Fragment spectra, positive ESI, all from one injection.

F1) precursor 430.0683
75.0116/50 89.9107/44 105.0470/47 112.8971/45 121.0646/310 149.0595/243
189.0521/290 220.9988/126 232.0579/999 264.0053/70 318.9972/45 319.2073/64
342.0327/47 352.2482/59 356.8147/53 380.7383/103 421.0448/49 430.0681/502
Small ions: 121.0646 C8H9O+. Ranked ion formulas (unconfirmed): C20H17NO8P+ 0.12. RT 7.9 min.

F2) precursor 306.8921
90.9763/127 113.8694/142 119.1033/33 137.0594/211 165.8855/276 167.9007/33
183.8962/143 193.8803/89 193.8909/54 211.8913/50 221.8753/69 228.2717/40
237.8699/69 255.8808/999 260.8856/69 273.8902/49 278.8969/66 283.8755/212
Reads as inorganic or metal-containing ion. RT 7.9 min.

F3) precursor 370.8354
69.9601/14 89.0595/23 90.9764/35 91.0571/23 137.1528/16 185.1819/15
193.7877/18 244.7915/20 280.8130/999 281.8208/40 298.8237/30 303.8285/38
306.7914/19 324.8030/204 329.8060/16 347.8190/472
Reads as inorganic or metal-containing ion. RT 7.7 min.

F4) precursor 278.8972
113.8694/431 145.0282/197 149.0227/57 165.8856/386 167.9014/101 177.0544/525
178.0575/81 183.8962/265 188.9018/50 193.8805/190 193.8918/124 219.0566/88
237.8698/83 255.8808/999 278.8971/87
Reads as inorganic or metal-containing ion. RT 7.8 min.

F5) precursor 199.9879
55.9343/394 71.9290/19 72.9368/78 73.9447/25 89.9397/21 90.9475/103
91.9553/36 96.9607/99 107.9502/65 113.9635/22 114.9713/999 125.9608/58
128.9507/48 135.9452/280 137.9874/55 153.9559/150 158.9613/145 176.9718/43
Reads as inorganic or metal-containing ion. RT 8.0 min.

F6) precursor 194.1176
58.0650/219[C3H8N+ (C8H8O2 lost)] 59.0729/13 67.9459/14 105.0333/22 107.0489/146[C7H7O+ (C4H9NO lost)] 111.9682/14
135.0439/999[C8H7O2+ (C3H9N lost)] 142.9780/56 147.9570/26 148.0753/13 149.0595/35 164.0311/12
170.9729/39 194.1174/755[C11H16NO2+ (precursor)]
Ion C11H16NO2+, likely [M]+ of C11H16NO2; structure open. RT 7.9 min.
Ranked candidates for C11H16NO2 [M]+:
- 0.57 (4-carboxyphenyl)methyl-trimethylazanium, C[N+](C)(C)Cc1ccc(C(=O)O)cc1
- 0.06 (3-carboxyphenyl)methyl-trimethylazanium, C[N+](C)(C)Cc1cccc(C(=O)O)c1
- 0.37 other

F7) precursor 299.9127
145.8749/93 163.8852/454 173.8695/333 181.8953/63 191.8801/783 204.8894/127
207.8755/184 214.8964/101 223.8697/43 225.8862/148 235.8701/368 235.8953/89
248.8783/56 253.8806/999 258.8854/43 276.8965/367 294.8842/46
Reads as inorganic or metal-containing ion. RT 8.1 min.

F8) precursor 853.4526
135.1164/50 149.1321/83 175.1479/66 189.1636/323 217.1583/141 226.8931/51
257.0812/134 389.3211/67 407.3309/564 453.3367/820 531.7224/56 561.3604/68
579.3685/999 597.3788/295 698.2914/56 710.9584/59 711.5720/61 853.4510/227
Small ions: 149.1321 C11H17+, 135.1164 C10H15+. RT 7.8 min.

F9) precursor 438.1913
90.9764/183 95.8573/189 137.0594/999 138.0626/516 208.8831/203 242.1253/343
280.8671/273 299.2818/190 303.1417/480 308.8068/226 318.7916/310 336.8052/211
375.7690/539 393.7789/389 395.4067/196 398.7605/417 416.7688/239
Ion formula probably C25H28NO6+. This scan alone may not settle the call. Some main peaks are unassigned, so the spectrum may be mixed. RT 7.7 min.

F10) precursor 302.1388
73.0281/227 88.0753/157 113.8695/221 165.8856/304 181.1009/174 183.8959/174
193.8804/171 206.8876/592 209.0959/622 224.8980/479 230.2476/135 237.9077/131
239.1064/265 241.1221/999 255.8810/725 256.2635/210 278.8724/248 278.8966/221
Ion C17H20NO4+, likely [M+NH4]+ of C17H16O4; structure open. RT 7.7 min.

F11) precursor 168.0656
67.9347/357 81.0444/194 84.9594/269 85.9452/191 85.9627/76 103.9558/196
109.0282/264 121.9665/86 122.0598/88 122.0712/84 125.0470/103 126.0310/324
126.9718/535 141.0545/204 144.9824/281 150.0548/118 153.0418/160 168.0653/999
Ion formula probably C8H10NO3+. RT 7.8 min.

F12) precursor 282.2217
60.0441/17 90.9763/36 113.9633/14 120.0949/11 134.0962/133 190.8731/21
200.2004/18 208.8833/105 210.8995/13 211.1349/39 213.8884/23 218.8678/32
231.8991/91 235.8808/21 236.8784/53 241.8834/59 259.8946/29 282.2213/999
Small ions: 134.0962 C9H12N+, 60.0441 C2H6NO+. RT 8.0 min.

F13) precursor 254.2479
55.0541/206[C4H7+ (C12H25NO lost)] 57.0697/113[C4H9+ (C12H23NO lost)] 60.0442/232[C2H6NO+ (C14H26 lost)] 69.0696/369[C5H9+ (C11H23NO lost)] 71.0852/76[C5H11+ (C11H21NO lost)] 72.0806/29[C4H10N+ (C12H22O lost)]
83.0852/318[C6H11+ (C10H21NO lost)] 85.1009/56[C6H13+ (C10H19NO lost)] 90.9763/106 97.1008/167[C7H13+ (C9H19NO lost)] 111.1165/136[C8H15+ (C8H17NO lost)] 125.1324/51[C9H17+ (C7H15NO lost)]
136.1192/27 207.8752/44 212.2371/624[C14H30N+ (C2H2O lost)] 225.8855/30 230.8911/52 254.2477/999[C16H32NO+ (precursor)]
Ion C16H32NO+, likely [M+H]+ of C16H31NO; structure open. RT 8.0 min.

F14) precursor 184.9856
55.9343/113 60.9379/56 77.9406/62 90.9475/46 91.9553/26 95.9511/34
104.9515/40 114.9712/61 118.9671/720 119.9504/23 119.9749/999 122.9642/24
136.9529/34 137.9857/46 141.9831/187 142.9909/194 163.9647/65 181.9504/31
Reads as inorganic or metal-containing ion. RT 7.7 min.

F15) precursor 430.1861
100.0754/151[C5H10NO+] 111.0439/77[C6H7O2+] 121.0646/449[C8H9O+] 128.0704/999[C6H10NO2+] 137.0596/902[C8H9O2+] 149.0596/538[C9H9O2+]
225.0908/328[C15H13O2+] 247.0969/37 253.0855/41[C16H13O3+ (C7H15NO4 lost)] 264.1227/36 294.1339/52[C15H20NO5+ (C8H8O2 lost)] 310.8088/56
328.8173/36 338.8038/38 356.8153/58 366.7972/57 380.7385/75 384.8099/91
Ion C23H28NO7+, likely [M+H]+ of C23H27NO7; structure open. RT 7.8 min.

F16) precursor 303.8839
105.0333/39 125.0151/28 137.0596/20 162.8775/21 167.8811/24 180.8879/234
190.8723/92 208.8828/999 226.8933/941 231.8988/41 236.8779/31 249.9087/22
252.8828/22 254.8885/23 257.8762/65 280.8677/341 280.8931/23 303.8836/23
Reads as inorganic or metal-containing ion. RT 7.7 min.

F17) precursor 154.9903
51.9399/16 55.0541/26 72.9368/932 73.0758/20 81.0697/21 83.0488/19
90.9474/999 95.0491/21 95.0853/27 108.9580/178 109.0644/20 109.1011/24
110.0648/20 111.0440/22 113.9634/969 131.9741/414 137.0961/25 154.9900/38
Reads as inorganic or metal-containing ion. RT 8.1 min.

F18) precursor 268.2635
55.0541/296[C4H7+] 57.0697/253[C4H9+] 60.0442/258[C2H6NO+] 69.0696/447[C5H9+ (C12H25NO lost)] 71.0852/126[C5H11+ (C12H23NO lost)] 83.0852/545[C6H11+ (C11H23NO lost)]
85.1009/56[C6H13+ (C11H21NO lost)] 97.1008/347[C7H13+ (C10H21NO lost)] 100.0087/303 104.0492/225 111.1166/172[C8H15+ (C9H19NO lost)] 120.0441/318
125.1320/82[C9H17+ (C8H17NO lost)] 132.0553/374 152.0162/88 168.0111/618 226.2527/653[C15H32N+ (C2H2O lost)] 268.2632/999[C17H34NO+ (precursor)]
Ion C17H34NO+, likely [M+H]+ of C17H33NO; structure open. RT 8.3 min.
Ranked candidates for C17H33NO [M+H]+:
- 0.26 N-[(E)-pentadec-2-enyl]acetamide, CCCCCCCCCCCCC=CCNC(C)=O
- 0.74 other

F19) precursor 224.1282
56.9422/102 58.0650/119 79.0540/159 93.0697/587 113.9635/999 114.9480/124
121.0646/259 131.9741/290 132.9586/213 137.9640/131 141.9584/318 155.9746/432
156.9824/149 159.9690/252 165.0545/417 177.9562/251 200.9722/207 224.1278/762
Ion formula probably C12H18NO3+. Some main peaks are unassigned, so the spectrum may be mixed. RT 8.0 min.

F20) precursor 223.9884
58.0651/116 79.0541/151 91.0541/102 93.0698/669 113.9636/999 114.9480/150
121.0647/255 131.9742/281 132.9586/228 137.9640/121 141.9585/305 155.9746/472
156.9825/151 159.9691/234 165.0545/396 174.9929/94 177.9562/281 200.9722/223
Reads as inorganic or metal-containing ion. RT 7.7 min.

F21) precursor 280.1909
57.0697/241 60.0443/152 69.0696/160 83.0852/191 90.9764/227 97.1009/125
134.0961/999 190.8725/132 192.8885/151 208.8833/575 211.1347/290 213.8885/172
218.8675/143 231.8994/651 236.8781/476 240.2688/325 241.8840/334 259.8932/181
Ion formula probably C16H26NO3+. Some main peaks are unassigned, so the spectrum may be mixed. RT 8.2 min.

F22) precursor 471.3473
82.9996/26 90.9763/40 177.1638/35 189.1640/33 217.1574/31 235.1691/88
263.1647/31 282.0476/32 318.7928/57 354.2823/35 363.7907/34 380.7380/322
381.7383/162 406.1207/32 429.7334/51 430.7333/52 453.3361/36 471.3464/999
The ion is C30H47O4+. RT 8.0 min.

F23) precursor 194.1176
58.0650/217[C3H8N+ (C8H8O2 lost)] 59.0729/13 67.9461/20 105.0332/26 107.0490/153[C7H7O+ (C4H9NO lost)] 108.9608/20
111.9684/12 130.0170/14 135.0439/999[C8H7O2+ (C3H9N lost)] 135.0916/14 142.9781/26 147.9670/12
149.0596/28 170.9731/21 176.0704/18 194.1175/835[C11H16NO2+ (precursor)]
Ion C11H16NO2+, likely [M]+ of C11H16NO2; structure open. RT 8.3 min.
Ranked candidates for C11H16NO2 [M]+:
- 0.57 (4-carboxyphenyl)methyl-trimethylazanium, C[N+](C)(C)Cc1ccc(C(=O)O)cc1
- 0.06 (3-carboxyphenyl)methyl-trimethylazanium, C[N+](C)(C)Cc1cccc(C(=O)O)c1
- 0.37 other

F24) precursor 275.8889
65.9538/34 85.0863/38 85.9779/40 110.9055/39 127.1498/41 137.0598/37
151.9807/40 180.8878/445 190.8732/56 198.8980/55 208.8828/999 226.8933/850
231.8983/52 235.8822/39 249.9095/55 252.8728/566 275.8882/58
Reads as inorganic or metal-containing ion. RT 8.0 min.

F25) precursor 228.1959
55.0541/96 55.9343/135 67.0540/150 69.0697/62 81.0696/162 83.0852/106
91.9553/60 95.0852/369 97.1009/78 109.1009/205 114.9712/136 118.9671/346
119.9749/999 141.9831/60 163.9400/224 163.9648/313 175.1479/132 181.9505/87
Ion formula probably C13H26NO2+. This scan alone may not settle the call. Some main peaks are unassigned, so the spectrum may be mixed. RT 7.8 min.

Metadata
Instrument: Orbitrap Fusion Lumos
Run type: pooled QC
Method: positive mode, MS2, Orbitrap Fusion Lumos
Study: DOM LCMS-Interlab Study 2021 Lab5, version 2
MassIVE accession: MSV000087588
